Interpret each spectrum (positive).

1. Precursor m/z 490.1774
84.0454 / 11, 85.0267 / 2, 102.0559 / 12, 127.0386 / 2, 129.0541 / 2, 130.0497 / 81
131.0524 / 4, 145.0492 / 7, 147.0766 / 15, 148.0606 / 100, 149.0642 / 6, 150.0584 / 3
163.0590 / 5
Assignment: Likely magnesium adduct ion: MgC17H30N4O11+. RT 18 s.

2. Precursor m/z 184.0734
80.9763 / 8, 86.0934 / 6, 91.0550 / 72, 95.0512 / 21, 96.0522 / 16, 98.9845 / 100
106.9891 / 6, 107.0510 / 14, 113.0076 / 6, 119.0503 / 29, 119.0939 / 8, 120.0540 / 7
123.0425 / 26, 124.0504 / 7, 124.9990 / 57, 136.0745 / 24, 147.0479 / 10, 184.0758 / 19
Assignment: Likely Phosphocholine, C[N+](C)(C)CCOP(=O)([O-])O (C5H15NO4P, [M]+). This scan alone may not settle the call. RT 21 s.
Possible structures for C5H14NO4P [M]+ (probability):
- Phosphocholine, C[N+](C)(C)CCOP(=O)([O-])O, p=0.87
- none of these, p=0.13
Annotated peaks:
- 98.9845 H4O4P+ loss of C5H11N
- 106.9891 C2H4O3P+ loss of C3H11NO

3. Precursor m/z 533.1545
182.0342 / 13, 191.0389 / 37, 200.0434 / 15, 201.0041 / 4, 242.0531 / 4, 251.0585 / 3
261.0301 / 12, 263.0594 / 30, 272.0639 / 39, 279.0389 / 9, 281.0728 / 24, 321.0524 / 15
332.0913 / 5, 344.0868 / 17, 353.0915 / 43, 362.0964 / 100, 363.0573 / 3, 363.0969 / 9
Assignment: Precursor loses C6H12O6 to 353.0915. Formula candidates: C20H29N4O11S+ 0.15. RT 22 s.

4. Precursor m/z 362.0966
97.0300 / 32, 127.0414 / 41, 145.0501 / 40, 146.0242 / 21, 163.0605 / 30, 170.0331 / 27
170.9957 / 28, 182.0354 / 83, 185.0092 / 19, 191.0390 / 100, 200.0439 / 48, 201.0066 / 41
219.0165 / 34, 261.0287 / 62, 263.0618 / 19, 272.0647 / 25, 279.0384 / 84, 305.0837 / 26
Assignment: Precursor loses C6H10O5 to 200.0439. RT 23 s.

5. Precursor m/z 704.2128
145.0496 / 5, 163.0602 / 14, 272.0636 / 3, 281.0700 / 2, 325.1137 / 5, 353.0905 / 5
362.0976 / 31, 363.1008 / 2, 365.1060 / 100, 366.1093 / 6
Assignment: Formula candidates: C40H34NO11+ 0.22. RT 25 s.

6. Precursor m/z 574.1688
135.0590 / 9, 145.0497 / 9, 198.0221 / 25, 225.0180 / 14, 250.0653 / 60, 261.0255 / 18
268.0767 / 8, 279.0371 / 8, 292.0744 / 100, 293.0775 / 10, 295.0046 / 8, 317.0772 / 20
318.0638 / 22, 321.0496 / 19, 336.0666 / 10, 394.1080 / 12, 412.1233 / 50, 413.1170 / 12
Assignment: Precursor loses C6H12O6 to 394.1080, C12H20O10 to 250.0653. RT 40 s.

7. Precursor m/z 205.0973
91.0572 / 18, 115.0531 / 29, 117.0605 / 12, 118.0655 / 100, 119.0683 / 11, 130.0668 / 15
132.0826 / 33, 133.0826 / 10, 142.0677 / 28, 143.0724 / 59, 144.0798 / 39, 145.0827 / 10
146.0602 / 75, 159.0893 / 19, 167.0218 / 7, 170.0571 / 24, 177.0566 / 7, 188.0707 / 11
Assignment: Likely formula C11H12N2O2 ([M+H]+, ion C11H13N2O2+). This scan alone may not settle the call. RT 53 s.
Possible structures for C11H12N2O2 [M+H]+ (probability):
- Tryptophan, NC(Cc1c[nH]c2ccccc12)C(=O)O, p=0.30
- none of these, p=0.70
Annotated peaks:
- 118.0655 C8H8N+ loss of C3H5NO2
- 143.0724 C10H9N+•
- 146.0602 C9H8NO+ loss of C2H5NO
- 188.0707 C11H10NO2+ loss of NH3

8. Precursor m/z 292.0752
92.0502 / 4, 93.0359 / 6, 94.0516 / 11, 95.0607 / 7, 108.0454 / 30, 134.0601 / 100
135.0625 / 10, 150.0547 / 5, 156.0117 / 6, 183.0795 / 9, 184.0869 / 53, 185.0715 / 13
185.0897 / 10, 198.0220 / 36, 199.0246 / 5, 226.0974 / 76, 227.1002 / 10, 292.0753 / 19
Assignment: Likely CC(=O)Nc1ccc(S(=O)(=O)Nc2ccccn2)cc1 (C13H13N3O3S, [M+H]+). Likely class: Benzene and substituted derivatives. RT 156 s.
Possible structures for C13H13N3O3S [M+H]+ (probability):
- CC(=O)Nc1ccc(S(=O)(=O)Nc2ccccn2)cc1, p=0.81
- none of these, p=0.19
Annotated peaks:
- 92.0502 C6H6N+
- 95.0607 C5H7N2+ loss of C8H7NO3S
- 108.0454 C6H6NO+ loss of C7H8N2O2S
- 134.0601 C8H8NO+ loss of C5H6N2O2S
- 150.0547 C8H8NO2+ loss of C5H6N2OS
- 156.0117 C6H6NO2S+ loss of C7H8N2O
- 184.0869 C11H10N3+ loss of C2H4O3S
- 185.0715 C11H9N2O+ loss of C2H5NO2S
- 198.0220 C8H8NO3S+ loss of C5H6N2
- 226.0974 C13H12N3O+ loss of H2O2S
- 292.0753 C13H14N3O3S+ precursor

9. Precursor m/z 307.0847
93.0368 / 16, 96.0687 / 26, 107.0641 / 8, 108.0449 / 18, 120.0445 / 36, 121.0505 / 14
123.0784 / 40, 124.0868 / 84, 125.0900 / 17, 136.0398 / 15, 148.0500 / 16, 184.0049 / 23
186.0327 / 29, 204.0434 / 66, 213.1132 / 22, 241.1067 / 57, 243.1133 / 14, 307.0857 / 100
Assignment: Tentatively Cc1cc(C)nc(NS(=O)(=O)c2ccc(NC=O)cc2)n1 (C13H14N4O3S, [M+H]+). Likely class: Benzene and substituted derivatives. RT 156 s.
Possible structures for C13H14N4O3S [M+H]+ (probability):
- Cc1cc(C)nc(NS(=O)(=O)c2ccc(NC=O)cc2)n1, p=0.70
- none of these, p=0.30
Annotated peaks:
- 93.0368 C3H9OS+
- 108.0449 C6H6NO+ loss of C7H9N3O2S
- 120.0445 C7H6NO+ loss of C6H9N3O2S
- 123.0784 C6H9N3+•
- 124.0868 C6H10N3+ loss of C7H5NO3S
- 136.0398 C7H6NO2+ loss of C6H9N3OS
- 148.0500 C7H6N3O+ loss of C6H9NO2S
- 184.0049 C5H4N4O2S+•
- 186.0327 C6H8N3O2S+ loss of C7H7NO
- 204.0434 C6H10N3O3S+ loss of C7H5N
- 213.1132 C12H13N4+ loss of CH2O3S
- 307.0857 C13H15N4O3S+ precursor

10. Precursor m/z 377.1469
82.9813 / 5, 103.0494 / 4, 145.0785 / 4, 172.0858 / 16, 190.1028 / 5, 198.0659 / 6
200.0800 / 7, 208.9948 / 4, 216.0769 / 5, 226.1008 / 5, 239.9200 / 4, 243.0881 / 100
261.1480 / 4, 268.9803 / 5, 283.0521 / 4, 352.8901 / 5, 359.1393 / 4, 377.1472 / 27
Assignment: Tentatively Riboflavin, Cc1cc2nc3c(=O)[nH]c(=O)nc-3n(CC(O)C(O)C(O)CO)c2cc1C (C17H20N4O6, [M+H]+). Likely class: Pteridines and derivatives. RT 166 s.
Possible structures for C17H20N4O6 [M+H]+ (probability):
- Riboflavin, Cc1cc2nc3c(=O)[nH]c(=O)nc-3n(CC(O)C(O)C(O)CO)c2cc1C, p=0.58
- Cc1ccc2c(nc3c(=O)[nH]c(=O)nc-3n2CC(O)C(O)C(O)CO)c1C, p=0.06
- none of these, p=0.36
Annotated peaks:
- 103.0494 C3H7N2O2+
- 198.0659 C11H8N3O+ loss of C6H13NO5
- 216.0769 C11H10N3O2+ loss of C6H11NO4
- 243.0881 C12H11N4O2+ loss of C5H10O4
- 377.1472 C17H21N4O6+ precursor

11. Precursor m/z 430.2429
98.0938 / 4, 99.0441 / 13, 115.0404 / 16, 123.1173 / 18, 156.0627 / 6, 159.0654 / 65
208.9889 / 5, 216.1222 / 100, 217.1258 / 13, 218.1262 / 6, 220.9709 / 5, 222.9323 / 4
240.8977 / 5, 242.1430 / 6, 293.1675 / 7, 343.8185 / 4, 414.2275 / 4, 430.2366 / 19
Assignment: Ion formula probably C21H36NO8+. This scan alone may not settle the call. RT 205 s.
Annotated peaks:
- 99.0441 C5H7O2+
- 123.1173 C9H15+
- 159.0654 C7H11O4+
- 216.1222 C10H18NO4+

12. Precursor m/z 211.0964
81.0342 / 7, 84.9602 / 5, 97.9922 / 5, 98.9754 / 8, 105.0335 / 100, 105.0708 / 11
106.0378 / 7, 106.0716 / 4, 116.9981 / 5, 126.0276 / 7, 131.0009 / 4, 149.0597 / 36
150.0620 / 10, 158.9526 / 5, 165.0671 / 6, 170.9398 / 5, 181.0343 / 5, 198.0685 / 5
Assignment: Tentatively 2-(2-Hydroxyethoxy)ethyl benzoate, O=C(OCCOCCO)c1ccccc1 (C11H14O4, [M+H]+). Likely class: Benzene and substituted derivatives. This scan alone may not settle the call. RT 222 s.
Possible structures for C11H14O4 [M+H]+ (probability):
- 2-(2-Hydroxyethoxy)ethyl benzoate, O=C(OCCOCCO)c1ccccc1, p=0.66
- none of these, p=0.34
Annotated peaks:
- 81.0342 C5H5O+ loss of C6H10O3
- 105.0335 C7H5O+ loss of C4H10O3
- 105.0708 C8H9+ loss of C3H6O4
- 149.0597 C9H9O2+ loss of C2H6O2

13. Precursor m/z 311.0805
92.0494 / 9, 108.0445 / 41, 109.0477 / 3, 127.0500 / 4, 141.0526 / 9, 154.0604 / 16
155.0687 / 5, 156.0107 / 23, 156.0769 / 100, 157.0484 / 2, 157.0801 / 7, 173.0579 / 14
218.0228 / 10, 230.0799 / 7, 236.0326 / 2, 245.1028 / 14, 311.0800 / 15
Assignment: Likely Sulfadimethoxine, COc1cc(NS(=O)(=O)c2ccc(N)cc2)nc(OC)n1 (C12H14N4O4S, [M+H]+). Likely class: Benzene and substituted derivatives. RT 231 s.
Possible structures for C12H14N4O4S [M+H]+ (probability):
- Sulfadimethoxine, COc1cc(NS(=O)(=O)c2ccc(N)cc2)nc(OC)n1, p=0.78
- sulphamoprine, COc1cc(OC)nc(NS(=O)(=O)c2ccc(N)cc2)n1, p=0.09
- Sulfadoxine, COc1ncnc(NS(=O)(=O)c2ccc(N)cc2)c1OC, p=0.05
- none of these, p=0.08
Annotated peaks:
- 92.0494 C6H6N+
- 108.0445 C6H6NO+
- 154.0604 C6H8N3O2+ loss of C6H7NO2S
- 156.0107 C6H6NO2S+ loss of C6H9N3O2
- 156.0769 C6H10N3O2+ loss of C6H5NO2S
- 173.0579 C9H7N3O+•
- 218.0228 C6H8N3O4S+ loss of C6H7N
- 245.1028 C12H13N4O2+ loss of H2O2S
- 311.0800 C12H15N4O4S+ precursor

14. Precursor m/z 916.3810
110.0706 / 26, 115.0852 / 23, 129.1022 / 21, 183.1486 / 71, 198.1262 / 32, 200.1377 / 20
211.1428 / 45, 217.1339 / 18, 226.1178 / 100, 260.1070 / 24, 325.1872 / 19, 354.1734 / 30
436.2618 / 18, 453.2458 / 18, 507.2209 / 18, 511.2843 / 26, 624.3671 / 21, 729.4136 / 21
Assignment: By mass alone: 110.0706 C5H8N3+. Possible markers: 110.0706 (histidine immonium). RT 300 s.

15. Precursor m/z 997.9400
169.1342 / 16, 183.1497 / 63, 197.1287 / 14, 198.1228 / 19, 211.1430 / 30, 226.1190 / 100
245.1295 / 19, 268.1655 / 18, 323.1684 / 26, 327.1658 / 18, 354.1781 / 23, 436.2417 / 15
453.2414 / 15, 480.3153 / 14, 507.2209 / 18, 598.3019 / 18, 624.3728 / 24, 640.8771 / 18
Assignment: By mass alone: 169.1342 C9H17N2O+. RT 303 s.

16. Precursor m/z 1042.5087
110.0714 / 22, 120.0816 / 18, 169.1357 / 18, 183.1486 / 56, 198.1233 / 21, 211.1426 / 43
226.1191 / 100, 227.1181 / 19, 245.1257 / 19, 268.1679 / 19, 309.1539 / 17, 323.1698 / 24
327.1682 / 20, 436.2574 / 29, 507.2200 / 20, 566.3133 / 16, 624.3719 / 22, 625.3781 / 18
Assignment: Ion formula probably C49H72N9O16+. RT 304 s.
Annotated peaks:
- 110.0714 C5H8N3+
- 120.0816 C8H10N+
- 183.1486 C10H19N2O+
- 198.1233 C9H16N3O2+
- 226.1191 C10H16N3O3+
- 227.1181 C14H15N2O+
- 309.1539 C13H25O8+
- 323.1698 C14H27O8+

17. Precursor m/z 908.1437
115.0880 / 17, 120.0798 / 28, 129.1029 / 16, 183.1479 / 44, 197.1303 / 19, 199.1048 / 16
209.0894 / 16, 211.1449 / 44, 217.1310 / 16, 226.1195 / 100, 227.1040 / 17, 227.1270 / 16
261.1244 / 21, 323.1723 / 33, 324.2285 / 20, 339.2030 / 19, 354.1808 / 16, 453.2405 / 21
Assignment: By mass alone: 129.1029 C6H13N2O+. RT 306 s.

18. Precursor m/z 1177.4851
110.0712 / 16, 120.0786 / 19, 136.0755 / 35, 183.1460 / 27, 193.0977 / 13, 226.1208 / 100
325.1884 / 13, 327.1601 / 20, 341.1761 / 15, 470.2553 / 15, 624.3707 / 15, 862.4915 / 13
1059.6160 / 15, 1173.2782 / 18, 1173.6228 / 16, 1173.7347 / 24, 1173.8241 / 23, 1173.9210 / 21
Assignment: By mass alone: 110.0712 C5H8N3+. Possible markers: 110.0712 (histidine immonium). RT 306 s.

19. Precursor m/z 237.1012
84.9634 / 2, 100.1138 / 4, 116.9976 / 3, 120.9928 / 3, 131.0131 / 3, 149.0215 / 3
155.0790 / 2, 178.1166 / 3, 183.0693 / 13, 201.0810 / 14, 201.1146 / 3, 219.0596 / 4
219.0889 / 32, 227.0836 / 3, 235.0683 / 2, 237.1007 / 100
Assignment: Precursor loses 2 H2O to 201.0810, 3 H2O to 183.0693. RT 308 s.

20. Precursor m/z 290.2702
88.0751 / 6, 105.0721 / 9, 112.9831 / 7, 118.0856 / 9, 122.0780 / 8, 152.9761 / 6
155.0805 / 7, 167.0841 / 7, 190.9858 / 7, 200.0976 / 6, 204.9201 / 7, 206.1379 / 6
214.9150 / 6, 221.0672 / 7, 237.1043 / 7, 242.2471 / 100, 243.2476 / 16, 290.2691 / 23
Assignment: Ion formula probably C16H36NO3+. This scan alone may not settle the call. RT 323 s.
Annotated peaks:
- 88.0751 C4H10NO+
- 118.0856 C5H12NO2+ loss of C11H24O
- 242.2471 C15H32NO+ loss of CH4O2
- 290.2691 C16H36NO3+ precursor

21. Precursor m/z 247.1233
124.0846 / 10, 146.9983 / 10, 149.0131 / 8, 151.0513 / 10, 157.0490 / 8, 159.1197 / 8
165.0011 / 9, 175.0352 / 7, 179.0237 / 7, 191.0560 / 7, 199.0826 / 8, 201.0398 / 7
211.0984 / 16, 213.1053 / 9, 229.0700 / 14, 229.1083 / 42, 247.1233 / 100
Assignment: Ion formula probably C17H15N2+. This ion alone may not settle the call. RT 366 s.

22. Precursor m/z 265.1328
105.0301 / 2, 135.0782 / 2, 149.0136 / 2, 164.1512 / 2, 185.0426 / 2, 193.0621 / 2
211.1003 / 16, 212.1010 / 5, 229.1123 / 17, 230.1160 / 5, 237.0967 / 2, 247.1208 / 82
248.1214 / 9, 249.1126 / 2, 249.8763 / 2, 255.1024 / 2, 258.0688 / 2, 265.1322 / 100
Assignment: Ion formula probably C17H17N2O+. This scan alone may not settle the call. RT 367 s.

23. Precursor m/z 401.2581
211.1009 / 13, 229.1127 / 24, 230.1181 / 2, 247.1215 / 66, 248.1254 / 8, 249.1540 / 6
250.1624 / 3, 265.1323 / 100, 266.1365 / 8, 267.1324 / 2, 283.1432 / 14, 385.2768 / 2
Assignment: Formula candidates: C19H37N4O3S+ 0.30. RT 367 s.

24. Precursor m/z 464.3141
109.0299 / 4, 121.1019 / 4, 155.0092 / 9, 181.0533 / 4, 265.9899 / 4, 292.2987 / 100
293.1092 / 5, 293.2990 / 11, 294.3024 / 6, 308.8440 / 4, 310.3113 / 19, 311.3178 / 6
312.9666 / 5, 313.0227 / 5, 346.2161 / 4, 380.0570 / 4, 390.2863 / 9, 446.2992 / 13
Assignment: Probably LPE O-18:2, C23H46NO6P, as [M+H]+. RT 409 s.
Annotated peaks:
- 292.2987 C20H38N+ loss of C3H9O6P
- 310.3113 C20H40NO+ loss of C3H7O5P

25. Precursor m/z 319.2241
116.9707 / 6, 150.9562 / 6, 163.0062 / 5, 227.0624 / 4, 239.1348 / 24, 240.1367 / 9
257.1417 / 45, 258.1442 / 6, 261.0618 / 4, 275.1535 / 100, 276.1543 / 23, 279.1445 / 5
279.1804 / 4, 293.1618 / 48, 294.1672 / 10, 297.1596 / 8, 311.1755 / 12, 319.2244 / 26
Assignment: Ion formula probably C18H32NaO3+. This ion alone may not settle the call. Much of the strong signal is not assigned to this ion. RT 417 s.

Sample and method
Organism or sample type: Homo sapiens
MS platform: maXis
This injection: clinical group: healthy; extract: methanol-water (4:1); method: positive ESI, C18 RP-UPLC, maXis Impact, 5 uL injection; material: breast milk
Accession: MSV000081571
